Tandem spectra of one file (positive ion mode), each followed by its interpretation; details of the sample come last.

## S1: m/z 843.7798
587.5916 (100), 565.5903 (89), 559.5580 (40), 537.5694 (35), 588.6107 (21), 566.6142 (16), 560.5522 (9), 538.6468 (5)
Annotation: Ion formula probably C53H104NaO5+. This ion alone may not settle the call. RT = 29.5 min

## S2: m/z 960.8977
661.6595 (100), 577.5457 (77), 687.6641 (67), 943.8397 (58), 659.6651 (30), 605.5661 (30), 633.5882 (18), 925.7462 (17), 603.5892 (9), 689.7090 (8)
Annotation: Ion formula probably C61H118NO6+. RT = 29.5 min

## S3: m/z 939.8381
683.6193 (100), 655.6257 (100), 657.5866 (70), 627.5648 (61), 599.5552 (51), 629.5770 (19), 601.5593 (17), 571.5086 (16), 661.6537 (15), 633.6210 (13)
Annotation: Ion formula probably C59H112NaO6+. RT = 29.6 min.
Fragment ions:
- 571.5086 C36H68NaO3+
- 633.6210 C42H81O3+
- 655.6257 C41H83O5+
- 657.5866 C43H77O4+
- 661.6537 C44H85O3+
- 683.6193 C42H83O6+

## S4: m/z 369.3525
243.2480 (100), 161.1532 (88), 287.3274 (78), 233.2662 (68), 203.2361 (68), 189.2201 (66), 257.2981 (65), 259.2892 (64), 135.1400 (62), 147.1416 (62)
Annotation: Ion formula probably C27H45+. A better scan would help confirm this. Much of the strong signal is not assigned to this ion. RT = 29.6 min

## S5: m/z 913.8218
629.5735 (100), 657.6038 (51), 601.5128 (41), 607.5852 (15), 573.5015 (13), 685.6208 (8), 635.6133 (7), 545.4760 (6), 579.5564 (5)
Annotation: Ion C57H110NaO6+, likely [M+Na]+ of C57H110O6; structure open. A better scan would help confirm this. RT = 29.6 min.
Fragment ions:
- 629.5735 C38H77O6+
- 635.6133 C43H80NaO+
- 657.6038 C40H81O6+

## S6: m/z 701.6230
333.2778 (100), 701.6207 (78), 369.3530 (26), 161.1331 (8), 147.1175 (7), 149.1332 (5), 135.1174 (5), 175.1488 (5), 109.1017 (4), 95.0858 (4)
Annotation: Tentatively the lipid CE 20:1 (C47H82O2, [M+Na]+). RT = 29.7 min.
Fragment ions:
- 135.1174 C10H15+
- 147.1175 C11H15+
- 149.1332 C11H17+
- 161.1331 C12H17+
- 175.1488 C13H19+
- 333.2778 C20H38NaO2+
- 369.3530 C27H45+
- 701.6207 precursor

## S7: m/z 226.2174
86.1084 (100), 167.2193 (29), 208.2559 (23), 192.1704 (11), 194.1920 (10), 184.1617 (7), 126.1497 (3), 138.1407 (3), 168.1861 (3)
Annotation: Ion formula probably C14H28NO+. A better scan would help confirm this. RT = 29.8 min.
Fragment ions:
- 194.1920 C13H24N+ (CH4O lost)

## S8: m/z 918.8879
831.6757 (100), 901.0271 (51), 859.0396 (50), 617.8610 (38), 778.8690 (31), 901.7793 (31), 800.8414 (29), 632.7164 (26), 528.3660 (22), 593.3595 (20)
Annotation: Ion formula probably C59H116NO5+. A better scan would help confirm this. RT = 29.8 min

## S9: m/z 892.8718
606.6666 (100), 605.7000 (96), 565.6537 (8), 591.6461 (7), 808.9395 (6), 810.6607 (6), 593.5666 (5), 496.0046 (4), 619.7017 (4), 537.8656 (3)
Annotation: Ion formula probably C57H114NO5+. RT = 29.9 min

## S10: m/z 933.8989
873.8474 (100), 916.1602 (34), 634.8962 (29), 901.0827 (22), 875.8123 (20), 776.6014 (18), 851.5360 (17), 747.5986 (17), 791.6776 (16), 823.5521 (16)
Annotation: Ion formula probably C59H117N2O5+. This ion alone may not settle the call. RT = 29.9 min

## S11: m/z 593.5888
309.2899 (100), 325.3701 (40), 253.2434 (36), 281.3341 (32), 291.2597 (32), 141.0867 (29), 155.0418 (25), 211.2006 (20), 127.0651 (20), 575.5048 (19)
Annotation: Ion formula probably C39H77O3+. A better scan would help confirm this. Much of the strong signal is not assigned to this ion. RT = 29.9 min

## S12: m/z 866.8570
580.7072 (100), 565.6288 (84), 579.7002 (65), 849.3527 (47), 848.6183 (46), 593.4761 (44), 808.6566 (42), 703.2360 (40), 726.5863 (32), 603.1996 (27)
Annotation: Ion formula probably C55H112NO5+. A better scan would help confirm this. RT = 29.9 min

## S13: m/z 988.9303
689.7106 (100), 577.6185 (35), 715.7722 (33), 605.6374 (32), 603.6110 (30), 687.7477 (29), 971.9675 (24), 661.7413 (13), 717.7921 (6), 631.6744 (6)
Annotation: Ion formula probably C63H122NO6+. RT = 30.0 min

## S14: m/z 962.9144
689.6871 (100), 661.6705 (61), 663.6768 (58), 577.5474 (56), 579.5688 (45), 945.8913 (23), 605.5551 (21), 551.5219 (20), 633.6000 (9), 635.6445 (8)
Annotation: Ion formula probably C61H120NO6+. RT = 30.0 min

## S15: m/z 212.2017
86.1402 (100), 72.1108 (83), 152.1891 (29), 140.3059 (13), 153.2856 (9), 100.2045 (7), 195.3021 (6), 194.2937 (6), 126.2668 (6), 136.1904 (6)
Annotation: The ion is C13H26NO+. Much of the strong signal is not assigned to this ion. RT = 30.0 min

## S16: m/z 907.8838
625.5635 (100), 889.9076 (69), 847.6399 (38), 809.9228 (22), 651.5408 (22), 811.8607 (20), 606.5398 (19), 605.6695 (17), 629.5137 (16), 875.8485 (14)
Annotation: Ion formula probably C57H115N2O5+. This ion alone may not settle the call. RT = 30.0 min

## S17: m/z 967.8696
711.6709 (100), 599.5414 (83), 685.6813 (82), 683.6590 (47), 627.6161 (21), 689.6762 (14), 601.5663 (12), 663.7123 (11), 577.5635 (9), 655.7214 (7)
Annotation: The ion is C61H116NaO6+. This ion alone may not settle the call. RT = 30.0 min

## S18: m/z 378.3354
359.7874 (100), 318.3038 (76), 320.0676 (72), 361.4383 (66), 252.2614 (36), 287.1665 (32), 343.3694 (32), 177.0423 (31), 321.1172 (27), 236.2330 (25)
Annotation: Ion formula probably C22H45NNaO2+. This ion alone may not settle the call. Much of the strong signal is not assigned to this ion. RT = 30.0 min

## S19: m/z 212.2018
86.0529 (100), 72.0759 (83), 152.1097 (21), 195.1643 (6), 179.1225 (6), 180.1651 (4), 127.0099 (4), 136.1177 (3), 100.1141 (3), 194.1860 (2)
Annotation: Ion formula probably C13H26NO+. A better scan would help confirm this. Much of the strong signal is not assigned to this ion. RT = 30.1 min

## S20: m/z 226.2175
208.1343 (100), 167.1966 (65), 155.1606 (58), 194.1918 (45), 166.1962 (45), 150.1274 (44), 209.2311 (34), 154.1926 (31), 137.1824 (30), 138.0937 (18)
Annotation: Ion formula probably C14H28NO+. A better scan would help confirm this. Much of the strong signal is not assigned to this ion. RT = 30.1 min

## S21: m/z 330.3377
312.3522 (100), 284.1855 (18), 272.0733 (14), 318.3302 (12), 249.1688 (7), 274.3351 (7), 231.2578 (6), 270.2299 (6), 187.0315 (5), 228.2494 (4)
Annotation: Ion formula probably C20H44NO2+. Much of the strong signal is not assigned to this ion. RT = 30.2 min

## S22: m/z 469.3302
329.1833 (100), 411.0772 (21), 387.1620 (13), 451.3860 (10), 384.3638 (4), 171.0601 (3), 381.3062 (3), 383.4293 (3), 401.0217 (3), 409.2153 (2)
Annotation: Ion formula probably C28H46NaO4+. A better scan would help confirm this. Much of the strong signal is not assigned to this ion. RT = 30.2 min

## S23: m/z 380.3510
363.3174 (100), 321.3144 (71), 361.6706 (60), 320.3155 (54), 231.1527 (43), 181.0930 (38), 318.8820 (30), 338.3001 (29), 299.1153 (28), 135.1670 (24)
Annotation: The ion is C22H47NNaO2+. This ion alone may not settle the call. Much of the strong signal is not assigned to this ion. RT = 30.2 min

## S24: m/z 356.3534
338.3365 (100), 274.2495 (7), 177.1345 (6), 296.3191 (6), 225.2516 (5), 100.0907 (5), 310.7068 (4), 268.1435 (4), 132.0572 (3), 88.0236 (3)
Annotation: Ion formula probably C22H46NO2+. Much of the strong signal is not assigned to this ion. RT = 30.2 min

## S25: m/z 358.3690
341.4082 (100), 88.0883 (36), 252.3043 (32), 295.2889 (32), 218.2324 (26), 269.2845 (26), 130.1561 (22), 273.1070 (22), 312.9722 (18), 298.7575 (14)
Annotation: The ion is C22H48NO2+. Much of the strong signal is not assigned to this ion. RT = 30.2 min

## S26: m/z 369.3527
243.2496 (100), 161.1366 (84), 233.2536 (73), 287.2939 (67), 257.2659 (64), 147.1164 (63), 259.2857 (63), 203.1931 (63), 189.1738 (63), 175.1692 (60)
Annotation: The ion is C27H45+. A better scan would help confirm this. Much of the strong signal is not assigned to this ion. RT = 30.2 min

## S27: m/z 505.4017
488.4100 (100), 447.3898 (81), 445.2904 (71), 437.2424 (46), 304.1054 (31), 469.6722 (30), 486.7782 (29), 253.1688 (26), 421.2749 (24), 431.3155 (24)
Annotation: Ion formula probably C30H53N2O4+. A better scan would help confirm this. Much of the strong signal is not assigned to this ion. RT = 30.3 min

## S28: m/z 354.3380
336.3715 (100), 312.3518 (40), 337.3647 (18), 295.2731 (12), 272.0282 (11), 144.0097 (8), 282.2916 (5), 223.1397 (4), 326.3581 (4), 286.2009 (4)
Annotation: Ion formula probably C22H44NO2+. A better scan would help confirm this. Much of the strong signal is not assigned to this ion. RT = 30.3 min

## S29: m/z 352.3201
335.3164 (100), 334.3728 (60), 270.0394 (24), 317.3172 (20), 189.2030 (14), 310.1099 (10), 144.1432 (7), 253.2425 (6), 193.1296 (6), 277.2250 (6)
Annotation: Ion formula probably C20H43NNaO2+. This ion alone may not settle the call. Much of the strong signal is not assigned to this ion. RT = 30.4 min

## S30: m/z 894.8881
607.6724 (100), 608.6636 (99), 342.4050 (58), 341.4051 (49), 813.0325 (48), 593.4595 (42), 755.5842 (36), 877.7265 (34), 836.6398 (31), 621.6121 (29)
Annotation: Ion formula probably C57H116NO5+. RT = 30.5 min

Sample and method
Organism: Homo sapiens
Mass spectrometer: LTQ Orbitrap Velos
Preparation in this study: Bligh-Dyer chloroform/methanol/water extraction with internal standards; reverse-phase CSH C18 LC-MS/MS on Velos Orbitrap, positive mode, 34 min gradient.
Strain: HEK293T
Time: 48 h
Material: cells
Project: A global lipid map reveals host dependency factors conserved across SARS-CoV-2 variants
